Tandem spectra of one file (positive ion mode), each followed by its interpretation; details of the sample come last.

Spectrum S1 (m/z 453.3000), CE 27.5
[81.0706, 999] [C6H9+],[95.0862, 169] [C7H11+],[109.1015, 79] [C8H13+],[137.1325, 468] [C10H17+],[177.0551, 102] [C10H9O3+],[191.0704, 50] [C11H11O3+],[215.0696, 74] [C13H11O3+],[225.0913, 53] [C15H13O2+],[243.1020, 206] [C15H15O3+],[299.1642, 235] [C19H23O3+]
Which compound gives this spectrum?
Best ion formula, uncertain: C29H41O4+.

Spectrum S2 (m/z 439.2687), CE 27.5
[67.0550, 732] [C5H7+],[81.0341, 277] [C5H5O+],[81.0705, 231] [C6H9+],[85.0290, 155] [C4H5O2+],[91.0547, 143] [C7H7+],[109.1015, 513] [C8H13+],[173.1172, 132] [C9H17O3+],[193.1223, 219] [C12H17O2+],[211.1328, 290] [C12H19O3+],[439.2683, 999] [precursor]
Annotation?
C24H39O7+; most likely C24H38O7 as [M+H]+. No structure assigned.

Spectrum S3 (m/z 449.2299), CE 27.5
[67.0550, 360] [C5H7+],[79.0549, 320] [C6H7+],[81.0705, 467] [C6H9+],[91.0548, 295] [C7H7+],[93.0704, 376] [C7H9+],[95.0860, 277] [C7H11+],[98.9846, 558] [H4O4P+],[107.0859, 358] [C8H11+],[109.1015, 264] [C8H13+],[351.2529, 999] [C21H35O4+ (H3PO4 lost)]
What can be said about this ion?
Tentatively the lipid LPA 18:3;O (C21H37O8P, [M+H]+).

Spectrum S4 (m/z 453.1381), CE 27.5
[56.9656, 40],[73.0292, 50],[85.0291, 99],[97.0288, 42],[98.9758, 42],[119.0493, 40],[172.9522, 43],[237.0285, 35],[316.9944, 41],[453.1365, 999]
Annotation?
Fragments with one fitting formula: 97.0288 C5H5O2+, 85.0291 C4H5O2+.

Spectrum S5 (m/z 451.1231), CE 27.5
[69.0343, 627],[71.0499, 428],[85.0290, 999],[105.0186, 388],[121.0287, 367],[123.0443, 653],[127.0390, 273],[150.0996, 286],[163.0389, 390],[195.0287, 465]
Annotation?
Fragments with one fitting formula: 127.0390 C6H7O3+, 123.0443 C7H7O2+, 105.0186 C3H5O4+, 85.0290 C4H5O2+.

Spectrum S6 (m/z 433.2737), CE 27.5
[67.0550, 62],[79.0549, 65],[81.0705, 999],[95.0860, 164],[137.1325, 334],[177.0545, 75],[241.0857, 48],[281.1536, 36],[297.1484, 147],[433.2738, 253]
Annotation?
Formula candidates: C29H37O3+, score 0.87. Under C29H37O3+: main product ions: 297.1484 C19H21O3+, 241.0857 C15H13O3+, 177.0545 C10H9O3+, 137.1325 C10H17+, 95.0860 C7H11+, 81.0705 C6H9+, 79.0549 C6H7+, 67.0550 C5H7+.

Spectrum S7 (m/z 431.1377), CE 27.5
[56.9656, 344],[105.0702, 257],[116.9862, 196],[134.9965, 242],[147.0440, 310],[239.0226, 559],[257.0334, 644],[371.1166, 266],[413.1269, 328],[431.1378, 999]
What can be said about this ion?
Precursor loses H2O to 413.1269, C2H4O2 to 371.1166. Fragments with one fitting formula: 105.0702 C8H9+.

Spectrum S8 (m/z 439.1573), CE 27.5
[83.0109, 9] [C2H4NaO2+],[89.0715, 7],[95.0109, 18] [C3H4NaO2+],[112.0136, 8],[113.0213, 28] [C3H6NaO3+],[153.1275, 12] [C10H17O+],[185.0421, 40] [C6H10NaO5+],[201.0370, 11] [C6H10NaO6+],[202.0603, 38] [C10H11NaO3+•],[439.1575, 999] [precursor]
What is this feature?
[M+Na]+ of C19H28O10; a weak lead is COc1cc(C=CCO)ccc1OC(CO)COC1OC(CO)C(O)C(O)C1O or something close to it.
Ranked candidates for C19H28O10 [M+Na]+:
- COc1cc(C=CCO)ccc1OC(CO)COC1OC(CO)C(O)C(O)C1O, p=0.40
- other, p=0.60

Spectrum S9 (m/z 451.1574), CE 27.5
[69.0342, 53] [C4H5O+],[81.0705, 72] [C6H9+],[84.0450, 55],[85.0290, 144] [C4H5O2+],[95.0860, 62] [C7H11+],[97.0289, 44] [C5H5O2+],[119.0856, 43] [C9H11+],[154.1227, 55],[289.2524, 139],[451.1574, 999] [precursor]
What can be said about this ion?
Best ion formula, uncertain: C20H28NaO10+.

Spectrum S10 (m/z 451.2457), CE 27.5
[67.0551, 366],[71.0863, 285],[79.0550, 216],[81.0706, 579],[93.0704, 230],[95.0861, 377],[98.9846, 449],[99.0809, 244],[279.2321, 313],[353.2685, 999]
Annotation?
Precursor loses H3PO4 to 353.2685. Fragments with one fitting formula: 99.0809 C6H11O+, 95.0861 C7H11+, 93.0704 C7H9+, 81.0706 C6H9+. Formula candidates: C21H40O8P+, score 0.49.

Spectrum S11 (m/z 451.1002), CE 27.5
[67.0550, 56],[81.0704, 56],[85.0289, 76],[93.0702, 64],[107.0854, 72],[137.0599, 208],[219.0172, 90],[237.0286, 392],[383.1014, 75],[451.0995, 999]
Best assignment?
Fragments with one fitting formula: 107.0854 C8H11+, 93.0702 C7H9+, 85.0289 C4H5O2+, 81.0704 C6H9+.

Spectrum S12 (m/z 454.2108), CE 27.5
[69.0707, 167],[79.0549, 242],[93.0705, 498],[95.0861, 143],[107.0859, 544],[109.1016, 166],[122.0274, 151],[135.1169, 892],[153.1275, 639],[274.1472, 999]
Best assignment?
Precursor loses C6H12O6 to 274.1472. Fragments with one fitting formula: 153.1275 C10H17O+, 135.1169 C10H15+, 109.1016 C8H13+, 107.0859 C8H11+, 95.0861 C7H11+, 93.0705 C7H9+.

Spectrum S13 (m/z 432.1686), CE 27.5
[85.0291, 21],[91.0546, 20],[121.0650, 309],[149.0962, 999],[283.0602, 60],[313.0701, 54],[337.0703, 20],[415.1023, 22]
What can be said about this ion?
Fragments with one fitting formula: 149.0962 C10H13O+, 121.0650 C8H9O+. Formula candidates: C22H27ClN3O4+, score 0.11.

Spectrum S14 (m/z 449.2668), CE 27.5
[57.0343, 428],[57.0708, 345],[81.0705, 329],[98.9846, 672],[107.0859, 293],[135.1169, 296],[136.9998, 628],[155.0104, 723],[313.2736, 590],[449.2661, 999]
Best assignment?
Fragments with one fitting formula: 135.1169 C10H15+, 107.0859 C8H11+, 81.0705 C6H9+. Formula candidates: C22H42O7P+, score 0.16.

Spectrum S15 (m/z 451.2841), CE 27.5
[67.0550, 45] [C5H7+],[79.0549, 46] [C6H7+],[81.0705, 999] [C6H9+],[95.0861, 131] [C7H11+],[137.1325, 408] [C10H17+],[215.0701, 84] [C13H11O3+],[223.0752, 52] [C15H11O2+],[261.1273, 53] [C19H17O+],[279.1379, 125] [C19H19O2+],[297.1485, 207] [C19H21O3+]
What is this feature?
Best ion formula, uncertain: C29H39O4+.

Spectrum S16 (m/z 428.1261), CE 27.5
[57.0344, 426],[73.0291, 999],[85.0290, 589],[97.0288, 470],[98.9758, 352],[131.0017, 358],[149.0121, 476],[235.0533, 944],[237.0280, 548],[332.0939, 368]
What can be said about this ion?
Fragments with one fitting formula: 97.0288 C5H5O2+, 85.0290 C4H5O2+.

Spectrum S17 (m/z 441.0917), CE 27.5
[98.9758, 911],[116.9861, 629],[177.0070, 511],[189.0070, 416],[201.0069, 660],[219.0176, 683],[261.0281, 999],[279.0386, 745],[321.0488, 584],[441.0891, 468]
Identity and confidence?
Reads as metal adduct ion.

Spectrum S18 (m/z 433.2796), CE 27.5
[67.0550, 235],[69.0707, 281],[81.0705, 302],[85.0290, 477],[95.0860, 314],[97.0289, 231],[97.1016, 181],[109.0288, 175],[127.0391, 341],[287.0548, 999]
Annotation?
Fragments with one fitting formula: 127.0391 C6H7O3+, 109.0288 C6H5O2+, 97.1016 C7H13+, 97.0289 C5H5O2+, 95.0860 C7H11+, 85.0290 C4H5O2+, 81.0705 C6H9+.

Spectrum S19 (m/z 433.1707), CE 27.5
[69.0343, 389] [C4H5O+],[73.0292, 700] [C3H5O2+],[85.0290, 999] [C4H5O2+],[97.0289, 647] [C5H5O2+],[115.0393, 477] [C5H7O3+],[121.0650, 719] [C8H9O+],[145.0649, 370] [C10H9O+],[175.0755, 409] [C11H11O2+],[187.0754, 513] [C12H11O2+],[217.0860, 398] [C13H13O3+]
Annotation?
[M+H]+ of C19H28O11; a weak lead is OCC1OC(OCCc2ccc(O)cc2)C(OC2OCC(O)C(O)C2O)C(O)C1O or something close to it.

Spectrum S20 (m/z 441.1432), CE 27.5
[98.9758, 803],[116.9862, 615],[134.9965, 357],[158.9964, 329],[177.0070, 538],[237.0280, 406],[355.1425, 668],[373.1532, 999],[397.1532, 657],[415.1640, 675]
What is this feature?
Likely calcium adduct ion: CaC17H27N3O8+.

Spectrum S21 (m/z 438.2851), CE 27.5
[57.0708, 56] [C4H9+],[70.0659, 152] [C4H8N+],[88.0763, 163] [C4H10NO+],[102.0918, 119] [C5H12NO+],[149.0235, 480] [C8H5O3+],[193.0496, 526] [C10H9O4+],[228.2323, 486] [C14H30NO+],[237.0758, 616] [C12H13O5+],[272.2587, 20],[438.2855, 999] [precursor]
What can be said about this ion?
Best ion formula, uncertain: C24H40NO6+.

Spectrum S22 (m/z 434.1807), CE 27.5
[85.0290, 82] [C4H5O2+],[107.0495, 760] [C7H7O+],[123.0442, 93] [C7H7O2+],[143.0491, 145] [C10H7O+],[145.0647, 86] [C10H9O+],[161.0597, 139] [C10H9O2+],[164.0707, 77] [C9H10NO2+],[255.1015, 354] [C16H15O3+],[272.1280, 378] [C16H18NO3+],[434.1803, 999] [precursor]
Annotation?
[M+H]+ of C22H27NO8; a weak lead is OCC1OC(Oc2ccc(CC3NCCc4cc(O)c(O)cc43)cc2)C(O)C(O)C1O or something close to it. Class: Isoquinolines and derivatives.
Ranked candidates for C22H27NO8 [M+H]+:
- OCC1OC(Oc2ccc(CC3NCCc4cc(O)c(O)cc43)cc2)C(O)C(O)C1O, p=0.52
- other, p=0.48

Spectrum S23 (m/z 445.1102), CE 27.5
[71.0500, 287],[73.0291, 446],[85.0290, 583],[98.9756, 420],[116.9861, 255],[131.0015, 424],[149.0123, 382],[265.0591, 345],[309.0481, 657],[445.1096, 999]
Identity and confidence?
Fragments with one fitting formula: 85.0290 C4H5O2+.

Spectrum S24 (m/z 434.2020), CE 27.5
[85.0291, 151] [C4H5O2+],[103.0547, 264] [C8H7+],[107.0496, 156] [C7H7O+],[123.0443, 157] [C7H7O2+],[131.0492, 999] [C9H7O+],[137.0596, 212] [C8H9O2+],[163.0754, 623] [C10H11O2+],[166.0626, 195] [C9H10O3+•],[181.0859, 252] [C10H13O3+],[255.1230, 574] [C13H19O5+]
Annotation?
[M+NH4]+ of C19H28O10; a weak lead is COc1cc(C=CCO)ccc1OC(CO)COC1OC(CO)C(O)C(O)C1O or something close to it.
Ranked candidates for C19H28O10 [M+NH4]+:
- COc1cc(C=CCO)ccc1OC(CO)COC1OC(CO)C(O)C(O)C1O, p=0.28
- COc1cc(C=CCOC(CO)COC2OC(CO)C(O)C(O)C2O)ccc1O, p=0.13
- other, p=0.59

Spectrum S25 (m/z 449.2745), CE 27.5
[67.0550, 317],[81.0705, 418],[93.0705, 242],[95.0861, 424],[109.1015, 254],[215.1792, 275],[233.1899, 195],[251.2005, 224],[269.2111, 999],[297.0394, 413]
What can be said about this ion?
Precursor loses C6H12O6 to 269.2111. Formula candidates: C22H41O9+, score 0.68. Top candidate: [M+H]+ of C22H40O9. Under C22H41O9+: assigned ions: 269.2111 C16H29O3+, 251.2005 C16H27O2+, 233.1899 C16H25O+, 215.1792 C16H23+, 109.1015 C8H13+, 95.0861 C7H11+, 93.0705 C7H9+, 81.0705 C6H9+, 67.0550 C5H7+. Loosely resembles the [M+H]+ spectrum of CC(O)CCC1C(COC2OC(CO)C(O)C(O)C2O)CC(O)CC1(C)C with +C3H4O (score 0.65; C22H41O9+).

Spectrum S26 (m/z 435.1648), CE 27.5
[107.0495, 81] [C7H7O+],[163.0390, 230] [C9H7O3+],[167.0703, 285] [C9H11O3+],[172.0518, 162] [C11H8O2+•],[181.0494, 220] [C9H9O4+],[200.0469, 75],[218.0573, 121] [C12H10O4+•],[233.0807, 999] [C13H13O4+],[263.0914, 199] [C14H15O5+],[417.1542, 202] [C22H25O8+ (H2O lost)]
Which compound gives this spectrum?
[M+H]+ of C22H26O9; a weak lead is Ciwujiatone, COc1cc(C(=O)C2COC(c3cc(OC)c(O)c(OC)c3)C2CO)cc(OC)c1O or something close to it.
Ranked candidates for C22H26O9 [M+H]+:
- Ciwujiatone, COc1cc(C(=O)C2COC(c3cc(OC)c(O)c(OC)c3)C2CO)cc(OC)c1O, p=0.41
- other, p=0.59

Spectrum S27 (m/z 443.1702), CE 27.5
[151.0754, 172] [C9H11O2+],[165.0911, 250] [C10H13O2+],[167.0705, 971] [C9H11O3+],[175.0753, 348] [C11H11O2+],[187.0753, 237] [C12H11O2+],[199.0750, 207] [C13H11O2+],[339.1229, 999] [C20H19O5+],[340.1287, 175],[351.1225, 191] [C21H19O5+ (C3H8O3 lost)],[443.1706, 157] [precursor]
What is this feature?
C24H27O8+; most likely C24H26O8 as [M+H]+. No structure assigned.

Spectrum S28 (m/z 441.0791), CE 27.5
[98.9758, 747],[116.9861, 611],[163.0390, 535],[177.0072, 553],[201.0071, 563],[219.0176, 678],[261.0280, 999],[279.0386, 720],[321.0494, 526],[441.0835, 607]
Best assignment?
Unknown.

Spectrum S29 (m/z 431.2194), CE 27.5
[81.0705, 366] [C6H9+],[91.0548, 338] [C7H7+],[93.0704, 451] [C7H9+],[98.9847, 800] [H4O4P+],[105.0703, 435] [C8H9+],[119.0857, 428] [C9H11+],[161.1325, 347] [C12H17+],[241.1950, 392] [C18H25+],[259.2057, 747] [C18H27O+],[333.2422, 999] [C21H33O3+ (H3PO4 lost)]
Annotation?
Probably LPA 18:4, C21H35O7P, as [M+H]+.

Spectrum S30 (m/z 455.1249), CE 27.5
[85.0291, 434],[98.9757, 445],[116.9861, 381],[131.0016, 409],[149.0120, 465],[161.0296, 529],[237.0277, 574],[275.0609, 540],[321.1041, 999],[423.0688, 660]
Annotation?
Precursor loses C6H12O6 to 275.0609. Fragments with one fitting formula: 85.0291 C4H5O2+.

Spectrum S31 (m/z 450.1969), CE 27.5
[57.0344, 469] [C3H5O+],[69.0343, 574] [C4H5O+],[73.0292, 973] [C3H5O2+],[85.0290, 999] [C4H5O2+],[97.0289, 882] [C5H5O2+],[115.0393, 884] [C5H7O3+],[121.0650, 563] [C8H9O+],[127.0392, 340] [C6H7O3+],[133.0496, 389] [C5H9O4+],[145.0497, 404] [C6H9O4+]
What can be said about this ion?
[M+NH4]+ of C19H28O11; a weak lead is OCC1OC(OCCc2ccc(O)cc2)C(OC2OCC(O)C(O)C2O)C(O)C1O or something close to it. Class: Organooxygen compounds.
Ranked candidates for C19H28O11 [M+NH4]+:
- OCC1OC(OCCc2ccc(O)cc2)C(OC2OCC(O)C(O)C2O)C(O)C1O, p=0.29
- OCCc1ccc(OC2OC(COC3OCC(O)C(O)C3O)C(O)C(O)C2O)cc1, p=0.09
- Oc1ccc(CCOC2OC(COC3OCC(O)C(O)C3O)C(O)C(O)C2O)cc1, p=0.08
- Darendoside A, OCC1OC(OCCc2ccc(O)cc2)C(OC2OCC(O)(CO)C2O)C(O)C1O, p=0.03
- other, p=0.51

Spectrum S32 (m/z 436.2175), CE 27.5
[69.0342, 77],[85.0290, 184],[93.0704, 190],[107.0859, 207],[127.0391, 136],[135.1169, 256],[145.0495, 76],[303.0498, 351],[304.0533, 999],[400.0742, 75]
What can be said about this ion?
C19H34NO10+; most likely C19H30O10 as [M+NH4]+. No structure assigned. Much of the strong signal is not assigned to this ion.

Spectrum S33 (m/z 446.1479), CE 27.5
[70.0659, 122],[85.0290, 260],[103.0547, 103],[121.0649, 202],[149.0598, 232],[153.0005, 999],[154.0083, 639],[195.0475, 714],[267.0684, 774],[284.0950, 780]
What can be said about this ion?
Precursor loses C6H10O5 to 284.0950. Formula candidates: C19H28NO9S+, score 0.83. Under C19H28NO9S+: fragments: 284.0950 C13H18NO4S+, 267.0684 C13H15O4S+, 195.0475 C10H11O2S+, 153.0005 C7H5O2S+, 149.0598 C9H9O2+, 121.0649 C8H9O+, 103.0547 C8H7+, 85.0290 C4H5O2+.

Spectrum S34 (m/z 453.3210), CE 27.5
[69.0342, 289] [C4H5O+],[81.0705, 586] [C6H9+],[85.0290, 999] [C4H5O2+],[95.0860, 412] [C7H11+],[107.0859, 351] [C8H11+],[109.1015, 300] [C8H13+],[121.1013, 274] [C9H13+],[149.1326, 342] [C11H17+],[163.1481, 331] [C12H19+],[291.2680, 956] [C20H35O+]
Best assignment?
C26H45O6+; most likely C26H44O6 as [M+H]+. No structure assigned.

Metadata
Organism listed for the study: Michelia maudiae
Instrument: Q Exactive
Title: Reference metabolome of Michelia maudiae, several tissues, redundant spectra removed
